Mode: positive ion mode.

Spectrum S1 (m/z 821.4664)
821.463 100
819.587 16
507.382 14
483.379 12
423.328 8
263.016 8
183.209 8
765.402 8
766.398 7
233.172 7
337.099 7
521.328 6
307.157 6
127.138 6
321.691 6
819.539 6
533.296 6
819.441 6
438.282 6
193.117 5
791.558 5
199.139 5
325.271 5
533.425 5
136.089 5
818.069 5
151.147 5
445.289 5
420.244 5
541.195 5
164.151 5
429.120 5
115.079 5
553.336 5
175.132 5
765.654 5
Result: Tentative composition C42H70NaO14+. A better scan would help confirm this. Elutes at 9.9 min.

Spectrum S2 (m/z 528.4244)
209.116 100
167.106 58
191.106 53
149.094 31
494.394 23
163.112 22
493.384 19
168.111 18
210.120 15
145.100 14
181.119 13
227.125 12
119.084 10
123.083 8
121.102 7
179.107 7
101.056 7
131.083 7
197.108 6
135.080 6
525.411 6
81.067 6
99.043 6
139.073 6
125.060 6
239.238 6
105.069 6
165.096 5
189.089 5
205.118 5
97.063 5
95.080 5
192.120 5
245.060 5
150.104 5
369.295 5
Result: Tentative composition C30H58NO6+. A better scan would help confirm this. (p = 0.80). Elutes at 10.0 min.
Peak formulas, by exact mass: m/z 494.394 C30H54O5+• | m/z 209.116 C12H17O3+ | m/z 191.106 C12H15O2+ | m/z 189.089 C12H13O2+ | m/z 179.107 C11H15O2+ | m/z 167.106 C10H15O2+ | m/z 135.080 C9H11O+ | m/z 125.060 C7H9O2+ | m/z 105.069 C8H9+

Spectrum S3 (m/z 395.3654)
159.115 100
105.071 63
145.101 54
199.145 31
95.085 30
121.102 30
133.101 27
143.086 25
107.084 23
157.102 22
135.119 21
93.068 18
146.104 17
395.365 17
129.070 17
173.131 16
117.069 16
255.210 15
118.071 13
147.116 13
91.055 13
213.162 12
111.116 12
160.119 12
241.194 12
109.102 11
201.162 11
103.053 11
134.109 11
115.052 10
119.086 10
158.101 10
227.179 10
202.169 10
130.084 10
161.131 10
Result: Composition C29H47+; not identified further. A better scan would help confirm this. (p = 0.94). Elutes at 9.9 min.
Peak formulas, by exact mass: m/z 395.365 C29H47+ precursor | m/z 255.210 C19H27+ loss of C10H20 | m/z 241.194 C18H25+ loss of C11H22 | m/z 227.179 C17H23+ loss of C12H24 | m/z 213.162 C16H21+ loss of C13H26 | m/z 201.162 C15H21+ loss of C14H26 | m/z 173.131 C13H17+ | m/z 161.131 C12H17+ | m/z 159.115 C12H15+ | m/z 147.116 C11H15+ | m/z 145.101 C11H13+ | m/z 143.086 C11H11+ | m/z 134.109 C10H14+• | m/z 133.101 C10H13+ | m/z 129.070 C10H9+ | m/z 119.086 C9H11+ | m/z 117.069 C9H9+ | m/z 111.116 C8H15+ | m/z 109.102 C8H13+ | m/z 95.085 C7H11+ | m/z 91.055 C7H7+

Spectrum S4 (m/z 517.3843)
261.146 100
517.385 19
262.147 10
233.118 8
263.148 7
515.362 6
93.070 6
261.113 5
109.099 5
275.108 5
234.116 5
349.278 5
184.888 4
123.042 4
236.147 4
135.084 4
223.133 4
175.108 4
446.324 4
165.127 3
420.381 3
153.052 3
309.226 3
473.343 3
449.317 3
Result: Tentative composition C30H54NaO5+. (p = 0.54). Elutes at 9.9 min.
Peak formulas, by exact mass: m/z 517.385 C30H54NaO5+ precursor | m/z 261.146 C14H22NaO3+ | m/z 93.070 C7H9+

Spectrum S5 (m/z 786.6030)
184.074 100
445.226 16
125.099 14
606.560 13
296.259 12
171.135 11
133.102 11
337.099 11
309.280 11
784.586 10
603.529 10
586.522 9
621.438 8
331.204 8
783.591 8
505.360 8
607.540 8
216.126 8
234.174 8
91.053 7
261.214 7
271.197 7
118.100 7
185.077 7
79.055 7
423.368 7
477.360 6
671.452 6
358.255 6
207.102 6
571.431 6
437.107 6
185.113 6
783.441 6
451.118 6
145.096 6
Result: Composition C44H85NO8P+; not identified further. A better scan would help confirm this. (p = 0.94). Elutes at 10.0 min.
Peak formulas, by exact mass: m/z 606.560 C42H72NO+ loss of C2H13O7P | m/z 571.431 C29H64O8P+ | m/z 331.204 C24H27O+ | m/z 296.259 C18H34NO2+ | m/z 184.074 C12H10NO+ | m/z 91.053 C7H7+

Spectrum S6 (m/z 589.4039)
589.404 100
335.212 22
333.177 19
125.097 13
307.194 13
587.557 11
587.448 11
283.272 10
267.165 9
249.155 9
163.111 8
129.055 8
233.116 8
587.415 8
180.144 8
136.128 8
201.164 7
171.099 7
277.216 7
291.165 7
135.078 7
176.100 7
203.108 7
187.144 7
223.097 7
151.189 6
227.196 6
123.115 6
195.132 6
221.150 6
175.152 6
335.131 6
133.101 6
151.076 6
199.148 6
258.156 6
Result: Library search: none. Formula: undetermined. Fragments with one fitting formula: 163.111 C11H15O+, 151.076 C9H11O2+, 133.101 C10H13+. Elutes at 9.9 min.

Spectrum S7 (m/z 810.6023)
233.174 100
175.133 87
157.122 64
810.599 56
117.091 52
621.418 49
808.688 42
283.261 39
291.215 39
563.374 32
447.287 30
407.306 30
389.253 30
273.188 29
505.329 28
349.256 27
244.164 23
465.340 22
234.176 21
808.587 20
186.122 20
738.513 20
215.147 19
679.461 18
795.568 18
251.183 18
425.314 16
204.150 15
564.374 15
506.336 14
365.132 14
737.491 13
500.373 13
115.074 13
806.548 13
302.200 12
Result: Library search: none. Formula: undetermined. Fragments with one fitting formula: 157.122 C9H17O2+, 117.091 C6H13O2+. Elutes at 10.0 min.

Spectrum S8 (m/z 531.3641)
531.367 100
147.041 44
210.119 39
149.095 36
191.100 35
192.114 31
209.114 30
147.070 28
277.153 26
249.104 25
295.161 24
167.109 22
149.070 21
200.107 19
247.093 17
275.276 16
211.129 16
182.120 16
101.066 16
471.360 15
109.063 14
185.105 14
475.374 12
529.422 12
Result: Tentative composition C30H52NaO6+. A better scan would help confirm this. Elutes at 9.9 min.

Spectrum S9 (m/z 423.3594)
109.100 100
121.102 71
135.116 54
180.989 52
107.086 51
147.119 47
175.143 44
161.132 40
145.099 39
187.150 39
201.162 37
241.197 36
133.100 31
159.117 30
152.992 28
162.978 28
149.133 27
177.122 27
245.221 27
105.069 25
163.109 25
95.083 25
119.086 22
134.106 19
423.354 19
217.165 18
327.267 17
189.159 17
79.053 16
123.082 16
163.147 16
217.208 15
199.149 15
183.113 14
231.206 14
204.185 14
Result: Tentative composition C30H47O+. Elutes at 9.8 min.

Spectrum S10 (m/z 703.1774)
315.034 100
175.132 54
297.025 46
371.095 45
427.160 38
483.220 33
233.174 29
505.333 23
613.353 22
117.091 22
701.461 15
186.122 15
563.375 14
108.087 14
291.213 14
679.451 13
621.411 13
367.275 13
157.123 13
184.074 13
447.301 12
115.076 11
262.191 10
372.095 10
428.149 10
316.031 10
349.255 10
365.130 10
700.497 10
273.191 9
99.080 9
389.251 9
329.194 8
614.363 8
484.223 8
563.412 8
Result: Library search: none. Formula: undetermined. Fragments with one fitting formula: 157.123 C9H17O2+, 117.091 C6H13O2+. Elutes at 9.8 min.

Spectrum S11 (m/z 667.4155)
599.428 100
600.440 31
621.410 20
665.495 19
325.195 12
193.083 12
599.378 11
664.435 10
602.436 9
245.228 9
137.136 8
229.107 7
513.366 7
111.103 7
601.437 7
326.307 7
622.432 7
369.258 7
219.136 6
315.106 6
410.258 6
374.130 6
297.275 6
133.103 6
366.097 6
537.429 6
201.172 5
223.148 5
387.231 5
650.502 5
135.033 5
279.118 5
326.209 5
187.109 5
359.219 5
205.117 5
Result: Tentative composition C38H60NaO8+. A better scan would help confirm this. (p = 0.79). Elutes at 9.8 min.
Peak formulas, by exact mass: m/z 621.410 C37H58NaO6+ loss of CH2O2 | m/z 359.219 C20H32NaO4+ | m/z 325.195 C25H25+ | m/z 315.106 C14H19O8+ | m/z 279.118 C13H20NaO5+ | m/z 229.107 C11H17O5+ | m/z 223.148 C17H19+ | m/z 219.136 C12H20NaO2+ | m/z 193.083 C9H14NaO3+ | m/z 187.109 C11H16NaO+

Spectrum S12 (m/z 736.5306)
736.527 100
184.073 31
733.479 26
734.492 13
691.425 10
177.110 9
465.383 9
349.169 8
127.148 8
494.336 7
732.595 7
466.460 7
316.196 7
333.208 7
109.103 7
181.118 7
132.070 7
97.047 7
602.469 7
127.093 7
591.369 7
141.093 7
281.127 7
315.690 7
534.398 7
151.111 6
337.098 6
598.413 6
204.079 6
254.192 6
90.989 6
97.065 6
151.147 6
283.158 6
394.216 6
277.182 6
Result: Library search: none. Formula: undetermined. Fragments with one fitting formula: 151.147 C11H19+, 127.148 C9H19+, 97.065 C6H9O+. Elutes at 10.1 min.

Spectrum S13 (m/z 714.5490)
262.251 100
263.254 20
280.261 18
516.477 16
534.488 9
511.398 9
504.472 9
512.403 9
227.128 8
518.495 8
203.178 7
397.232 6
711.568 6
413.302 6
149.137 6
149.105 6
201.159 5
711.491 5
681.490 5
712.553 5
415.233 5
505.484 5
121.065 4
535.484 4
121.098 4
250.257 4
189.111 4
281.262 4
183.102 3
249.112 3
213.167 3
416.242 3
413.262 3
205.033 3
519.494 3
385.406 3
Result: Ion C40H76NO9+, likely [M+H]+ of C40H75NO9; structure open. Class: Sphingolipids. (p = 0.96). Elutes at 10.1 min.
Peak formulas, by exact mass: m/z 535.484 C38H63O+ loss of C2H13NO8 | m/z 534.488 C34H64NO3+ loss of C6H12O6 | m/z 516.477 C34H62NO2+ loss of C6H14O7 | m/z 511.398 C30H55O6+ | m/z 415.233 C21H35O8+ | m/z 280.261 C18H34NO+ | m/z 262.251 C18H32N+ | m/z 227.128 C12H19O4+ | m/z 203.178 C15H23+ | m/z 121.065 C8H9O+

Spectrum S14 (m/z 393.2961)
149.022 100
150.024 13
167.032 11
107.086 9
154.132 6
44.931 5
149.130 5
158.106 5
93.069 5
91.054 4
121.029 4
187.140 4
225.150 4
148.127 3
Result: Composition C22H42NaO4+; not identified further. A better scan would help confirm this. Elutes at 9.8 min.

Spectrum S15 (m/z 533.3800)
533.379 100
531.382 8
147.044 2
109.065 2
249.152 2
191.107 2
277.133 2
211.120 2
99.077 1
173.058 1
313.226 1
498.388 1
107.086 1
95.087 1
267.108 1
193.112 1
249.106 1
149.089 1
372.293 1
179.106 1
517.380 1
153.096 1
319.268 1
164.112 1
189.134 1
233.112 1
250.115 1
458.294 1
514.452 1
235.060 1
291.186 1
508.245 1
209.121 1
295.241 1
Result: Tentative composition C30H54NaO6+. A better scan would help confirm this. Elutes at 10.0 min.

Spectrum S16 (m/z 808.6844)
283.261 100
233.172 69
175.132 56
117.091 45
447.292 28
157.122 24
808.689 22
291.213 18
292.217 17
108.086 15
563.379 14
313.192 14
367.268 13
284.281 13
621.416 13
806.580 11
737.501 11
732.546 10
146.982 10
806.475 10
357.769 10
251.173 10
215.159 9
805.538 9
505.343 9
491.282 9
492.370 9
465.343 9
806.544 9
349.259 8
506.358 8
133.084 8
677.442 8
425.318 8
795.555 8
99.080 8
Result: Tentatively CCCCCCCCCCCCCCCC(=O)OCCOCCOCCOCCOCCOCCOCCOCCOCCCCCCCCCCCCC or a related isomer (C45H90O10, [M+NH4]+). A better scan would help confirm this. (p = 0.58). Elutes at 10.0 min.
Peak formulas, by exact mass: m/z 808.689 C45H94NO10+ precursor | m/z 465.343 C24H49O8+ | m/z 367.268 C18H39O7+ | m/z 349.259 C18H37O6+ | m/z 292.217 C22H28+• | m/z 283.261 C18H35O2+ | m/z 175.132 C9H19O3+ | m/z 157.122 C9H17O2+ | m/z 117.091 C6H13O2+ | m/z 99.080 C6H11O+
Ranked candidates for C45H90O10 [M+NH4]+: CCCCCCCCCCCCCCCC(=O)OCCOCCOCCOCCOCCOCCOCCOCCOCCCCCCCCCCCCC (0.58) | not listed (0.42)

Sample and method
Source: Homo sapiens
Instrument: maXis
Study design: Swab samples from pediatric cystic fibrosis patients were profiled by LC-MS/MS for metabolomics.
Sample metadata: clinical group: pediatric cystic fibrosis; method: maXis LC-MS/MS
Study: Pediatric CF samples
Accession: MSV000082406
